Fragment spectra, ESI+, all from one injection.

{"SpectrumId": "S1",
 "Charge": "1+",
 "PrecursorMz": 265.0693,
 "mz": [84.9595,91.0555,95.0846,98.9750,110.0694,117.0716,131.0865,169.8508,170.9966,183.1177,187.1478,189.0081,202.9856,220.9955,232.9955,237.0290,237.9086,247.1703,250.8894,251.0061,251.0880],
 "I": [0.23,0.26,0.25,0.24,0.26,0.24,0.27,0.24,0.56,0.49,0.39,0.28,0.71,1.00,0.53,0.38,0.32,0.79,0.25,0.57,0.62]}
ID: Best ion formula, uncertain: C12H10N4NaO2+. This ion alone may not settle the call. Some main peaks are unassigned, so the spectrum may be mixed. Eluted at 9.1 min. Collision energy 32.

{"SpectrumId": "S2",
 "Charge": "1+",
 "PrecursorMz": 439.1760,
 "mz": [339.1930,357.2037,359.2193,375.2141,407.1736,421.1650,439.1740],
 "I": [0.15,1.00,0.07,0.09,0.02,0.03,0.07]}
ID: Best ion formula, uncertain: C18H27N6O5S+. This ion alone may not settle the call. Estimated probability 0.63. Eluted at 9.2 min. Collision energy 32.

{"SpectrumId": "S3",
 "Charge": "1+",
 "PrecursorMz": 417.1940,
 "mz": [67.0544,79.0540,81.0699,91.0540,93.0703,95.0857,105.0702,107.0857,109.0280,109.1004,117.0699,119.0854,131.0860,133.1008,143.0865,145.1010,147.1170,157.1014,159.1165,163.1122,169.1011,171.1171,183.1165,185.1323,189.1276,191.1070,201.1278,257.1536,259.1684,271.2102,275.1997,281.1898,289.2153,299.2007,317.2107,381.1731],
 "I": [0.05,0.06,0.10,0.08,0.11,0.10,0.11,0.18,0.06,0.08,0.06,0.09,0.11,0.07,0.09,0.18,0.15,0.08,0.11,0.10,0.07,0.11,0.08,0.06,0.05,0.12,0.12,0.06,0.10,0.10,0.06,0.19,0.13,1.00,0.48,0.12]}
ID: Losses from the precursor: 2 H2O to 381.1731. Low-mass fragments fit 171.1171 C13H15+, 159.1165 C12H15+, 147.1170 C11H15+, 145.1010 C11H13+, 131.0860 C10H11+, 107.0857 C8H11+, 105.0702 C8H9+, 93.0703 C7H9+. Eluted at 9.2 min. Collision energy 32.

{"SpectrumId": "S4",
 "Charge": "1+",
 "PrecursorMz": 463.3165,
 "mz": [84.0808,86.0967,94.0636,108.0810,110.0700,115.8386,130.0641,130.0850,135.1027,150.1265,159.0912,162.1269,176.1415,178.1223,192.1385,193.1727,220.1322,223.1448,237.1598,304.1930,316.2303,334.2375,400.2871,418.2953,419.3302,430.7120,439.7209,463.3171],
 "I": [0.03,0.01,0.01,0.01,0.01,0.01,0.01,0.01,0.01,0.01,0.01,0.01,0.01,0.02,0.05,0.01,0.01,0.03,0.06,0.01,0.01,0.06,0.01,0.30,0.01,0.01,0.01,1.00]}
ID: Best ion formula, uncertain: C26H43N2O5+. Estimated probability 0.75. Eluted at 9.2 min. Collision energy 32.

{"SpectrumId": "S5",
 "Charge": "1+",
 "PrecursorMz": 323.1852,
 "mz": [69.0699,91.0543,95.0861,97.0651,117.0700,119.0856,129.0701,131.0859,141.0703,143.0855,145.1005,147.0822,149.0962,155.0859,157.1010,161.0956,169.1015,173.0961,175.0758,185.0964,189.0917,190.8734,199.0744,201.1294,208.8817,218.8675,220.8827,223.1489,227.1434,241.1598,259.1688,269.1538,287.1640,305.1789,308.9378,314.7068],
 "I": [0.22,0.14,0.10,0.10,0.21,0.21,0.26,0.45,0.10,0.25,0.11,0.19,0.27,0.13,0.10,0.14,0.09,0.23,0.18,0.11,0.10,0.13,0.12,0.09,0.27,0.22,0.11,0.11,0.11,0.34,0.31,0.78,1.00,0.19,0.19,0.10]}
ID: Ion C18H27O5+, likely [M+H]+ of C18H26O5; structure open. Estimated probability 0.79. Eluted at 9.2 min. Collision energy 32.

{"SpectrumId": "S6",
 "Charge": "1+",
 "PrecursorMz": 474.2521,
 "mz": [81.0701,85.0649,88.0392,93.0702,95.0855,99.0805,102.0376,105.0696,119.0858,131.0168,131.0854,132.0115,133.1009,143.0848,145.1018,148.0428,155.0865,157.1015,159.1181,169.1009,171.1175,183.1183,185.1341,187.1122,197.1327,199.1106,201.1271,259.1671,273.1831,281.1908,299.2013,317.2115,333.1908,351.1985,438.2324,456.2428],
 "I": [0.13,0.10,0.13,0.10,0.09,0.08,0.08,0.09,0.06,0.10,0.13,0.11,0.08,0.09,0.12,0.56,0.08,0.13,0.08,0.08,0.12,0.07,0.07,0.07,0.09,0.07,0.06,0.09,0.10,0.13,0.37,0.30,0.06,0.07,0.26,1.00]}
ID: Ion C23H40NO7S+, likely [M+H]+ of C23H39NO7S; structure open. Estimated probability 0.80. Eluted at 9.2 min. Collision energy 32.

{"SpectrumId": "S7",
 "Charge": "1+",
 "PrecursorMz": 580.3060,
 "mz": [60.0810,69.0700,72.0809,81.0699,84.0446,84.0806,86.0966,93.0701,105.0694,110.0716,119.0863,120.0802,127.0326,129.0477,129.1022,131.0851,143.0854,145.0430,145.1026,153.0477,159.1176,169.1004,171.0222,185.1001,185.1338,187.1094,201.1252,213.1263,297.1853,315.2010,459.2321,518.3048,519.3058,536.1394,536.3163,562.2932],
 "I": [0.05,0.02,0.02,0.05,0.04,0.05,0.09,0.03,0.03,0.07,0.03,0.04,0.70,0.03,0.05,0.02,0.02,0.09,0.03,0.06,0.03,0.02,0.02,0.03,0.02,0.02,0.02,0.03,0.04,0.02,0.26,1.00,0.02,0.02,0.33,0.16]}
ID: Tentative formulas, best first: C29H46N3O7S+ 0.53. Top candidate: [M+H]+ of C29H45N3O7S. Losses from the precursor: CO2 to 536.3163. Low-mass fragments fit 110.0716 C5H8N3+, 86.0966 C5H12N+. Eluted at 9.2 min. Collision energy 32.

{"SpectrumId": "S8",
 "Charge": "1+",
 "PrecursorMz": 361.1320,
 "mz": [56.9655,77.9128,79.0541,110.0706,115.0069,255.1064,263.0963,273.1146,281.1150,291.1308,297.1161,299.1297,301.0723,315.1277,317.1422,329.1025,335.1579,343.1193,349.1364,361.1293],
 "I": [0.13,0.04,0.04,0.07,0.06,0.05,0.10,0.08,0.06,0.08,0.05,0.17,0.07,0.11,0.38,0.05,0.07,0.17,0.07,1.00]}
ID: Losses from the precursor: CO2 to 317.1422, CH2O2 to 315.1277, CH2O2 + H2O to 297.1161. Low-mass fragments fit 79.0541 C6H7+. Eluted at 9.2 min. Collision energy 32.

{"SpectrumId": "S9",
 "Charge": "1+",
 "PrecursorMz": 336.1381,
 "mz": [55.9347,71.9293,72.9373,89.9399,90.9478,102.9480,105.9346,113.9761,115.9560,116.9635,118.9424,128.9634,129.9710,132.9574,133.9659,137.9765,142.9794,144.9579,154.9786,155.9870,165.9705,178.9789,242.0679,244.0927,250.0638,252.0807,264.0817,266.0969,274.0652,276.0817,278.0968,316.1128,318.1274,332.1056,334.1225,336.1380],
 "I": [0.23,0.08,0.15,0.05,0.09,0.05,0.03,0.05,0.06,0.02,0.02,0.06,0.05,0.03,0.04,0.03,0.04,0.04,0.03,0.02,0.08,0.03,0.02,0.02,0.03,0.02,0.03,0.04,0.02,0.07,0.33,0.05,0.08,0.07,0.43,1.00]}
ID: Likely iron adduct ion: FeC17H28O3+. Estimated probability 0.90. Eluted at 9.2 min. Collision energy 32.

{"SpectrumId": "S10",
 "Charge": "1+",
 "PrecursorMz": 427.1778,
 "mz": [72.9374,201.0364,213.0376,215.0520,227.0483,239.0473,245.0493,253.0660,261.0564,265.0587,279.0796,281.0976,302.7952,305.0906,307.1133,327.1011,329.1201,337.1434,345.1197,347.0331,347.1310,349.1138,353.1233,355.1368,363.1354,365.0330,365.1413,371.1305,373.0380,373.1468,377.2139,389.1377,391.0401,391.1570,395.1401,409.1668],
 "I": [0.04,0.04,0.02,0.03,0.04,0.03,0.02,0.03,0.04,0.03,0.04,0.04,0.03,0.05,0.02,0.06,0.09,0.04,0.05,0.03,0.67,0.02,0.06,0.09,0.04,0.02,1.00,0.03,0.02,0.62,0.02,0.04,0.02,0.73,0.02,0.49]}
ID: Losses from the precursor: H2O to 409.1668, 2 H2O to 391.1570, 3 H2O to 373.1468. Eluted at 9.2 min. Collision energy 32.

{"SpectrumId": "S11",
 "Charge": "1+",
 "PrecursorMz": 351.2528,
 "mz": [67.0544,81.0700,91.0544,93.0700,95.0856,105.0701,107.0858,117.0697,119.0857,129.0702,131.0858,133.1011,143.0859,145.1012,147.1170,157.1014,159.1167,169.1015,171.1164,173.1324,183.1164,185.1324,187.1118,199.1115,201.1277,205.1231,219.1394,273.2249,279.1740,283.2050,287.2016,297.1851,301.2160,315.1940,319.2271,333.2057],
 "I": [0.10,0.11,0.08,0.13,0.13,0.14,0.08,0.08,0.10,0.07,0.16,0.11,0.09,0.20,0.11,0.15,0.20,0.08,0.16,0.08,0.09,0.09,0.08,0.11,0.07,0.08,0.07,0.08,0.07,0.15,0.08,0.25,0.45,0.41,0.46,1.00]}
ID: Best ion formula, uncertain: C21H35O4+. Estimated probability 0.77. The spectrum may be mixed. Eluted at 9.2 min. Collision energy 32.

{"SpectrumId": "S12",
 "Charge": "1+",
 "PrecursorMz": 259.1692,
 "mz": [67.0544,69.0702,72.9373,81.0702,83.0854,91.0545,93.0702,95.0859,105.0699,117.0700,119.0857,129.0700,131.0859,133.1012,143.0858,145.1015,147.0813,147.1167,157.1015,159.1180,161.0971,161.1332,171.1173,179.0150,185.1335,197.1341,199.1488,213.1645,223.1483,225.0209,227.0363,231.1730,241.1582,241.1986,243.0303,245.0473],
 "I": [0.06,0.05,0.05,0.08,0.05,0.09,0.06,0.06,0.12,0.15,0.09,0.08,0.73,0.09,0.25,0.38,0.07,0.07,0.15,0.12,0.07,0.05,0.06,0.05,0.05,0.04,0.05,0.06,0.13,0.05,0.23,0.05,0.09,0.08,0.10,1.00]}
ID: Losses from the precursor: 2 H2O to 223.1483. Low-mass fragments fit 157.1015 C12H13+, 145.1015 C11H13+, 143.0858 C11H11+, 133.1012 C10H13+, 131.0859 C10H11+, 119.0857 C9H11+, 117.0700 C9H9+, 105.0699 C8H9+. Eluted at 9.3 min. Collision energy 32.

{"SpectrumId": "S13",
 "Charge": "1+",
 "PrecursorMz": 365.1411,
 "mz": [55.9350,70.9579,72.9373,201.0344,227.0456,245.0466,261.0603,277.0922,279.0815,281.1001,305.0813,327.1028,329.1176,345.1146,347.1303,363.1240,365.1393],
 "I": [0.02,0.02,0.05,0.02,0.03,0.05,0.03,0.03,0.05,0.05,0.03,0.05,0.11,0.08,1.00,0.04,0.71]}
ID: Likely iron adduct ion: FeC18H29O4+. Estimated probability 0.67. Eluted at 9.3 min. Collision energy 32.

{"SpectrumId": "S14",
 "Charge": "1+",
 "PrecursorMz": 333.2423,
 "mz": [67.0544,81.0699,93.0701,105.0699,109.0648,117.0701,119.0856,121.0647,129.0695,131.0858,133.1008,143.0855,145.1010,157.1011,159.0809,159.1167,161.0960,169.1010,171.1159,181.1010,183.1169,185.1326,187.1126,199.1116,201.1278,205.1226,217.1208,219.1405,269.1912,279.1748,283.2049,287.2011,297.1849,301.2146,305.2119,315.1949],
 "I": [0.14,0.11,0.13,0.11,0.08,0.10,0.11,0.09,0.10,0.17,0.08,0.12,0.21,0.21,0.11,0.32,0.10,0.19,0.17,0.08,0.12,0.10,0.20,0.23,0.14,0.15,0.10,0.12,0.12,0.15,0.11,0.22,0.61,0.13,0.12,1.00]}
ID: Best ion formula, uncertain: C21H33O3+. Estimated probability 0.63. The spectrum may be mixed. Eluted at 9.3 min. Collision energy 32.

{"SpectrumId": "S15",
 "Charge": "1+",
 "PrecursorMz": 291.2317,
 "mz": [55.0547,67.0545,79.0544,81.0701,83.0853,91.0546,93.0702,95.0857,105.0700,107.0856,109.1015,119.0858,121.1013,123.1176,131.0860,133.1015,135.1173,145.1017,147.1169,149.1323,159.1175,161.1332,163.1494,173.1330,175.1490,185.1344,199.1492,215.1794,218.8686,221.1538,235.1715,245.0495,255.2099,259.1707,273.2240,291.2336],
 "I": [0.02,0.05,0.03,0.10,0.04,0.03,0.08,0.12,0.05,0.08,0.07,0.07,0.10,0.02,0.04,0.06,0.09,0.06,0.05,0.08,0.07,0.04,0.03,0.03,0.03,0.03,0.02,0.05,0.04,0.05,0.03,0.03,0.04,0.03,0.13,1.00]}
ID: The ion is C19H31O2+. Estimated probability 1.00. Eluted at 9.3 min. Collision energy 32.

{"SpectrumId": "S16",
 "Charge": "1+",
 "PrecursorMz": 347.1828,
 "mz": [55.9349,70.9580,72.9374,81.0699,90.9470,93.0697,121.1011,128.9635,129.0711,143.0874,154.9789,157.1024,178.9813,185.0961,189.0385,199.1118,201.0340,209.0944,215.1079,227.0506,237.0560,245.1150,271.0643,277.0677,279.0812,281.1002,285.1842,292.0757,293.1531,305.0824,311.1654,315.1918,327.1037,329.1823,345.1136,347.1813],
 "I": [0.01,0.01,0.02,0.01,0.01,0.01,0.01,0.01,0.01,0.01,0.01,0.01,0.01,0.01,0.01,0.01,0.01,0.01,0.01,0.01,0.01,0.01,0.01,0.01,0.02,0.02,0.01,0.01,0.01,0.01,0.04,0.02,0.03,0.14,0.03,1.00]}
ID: Best ion formula, uncertain: C18H28NaO5+. This scan alone may not settle the call. Eluted at 9.3 min. Collision energy 32.

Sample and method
Organism or sample type: Homo sapiens
Acquired on: Thermo Q Exactive HF-X Orbitrap
Birth outcome: Live birth
Clinical group: normal semen quality
Material: seminal plasma
Run details: seminal quality: NSQ; chromatography: Reversed phase; Acquity UPLC HSS T3 C18 (100 x 2.1mm, 1.8um)
Study: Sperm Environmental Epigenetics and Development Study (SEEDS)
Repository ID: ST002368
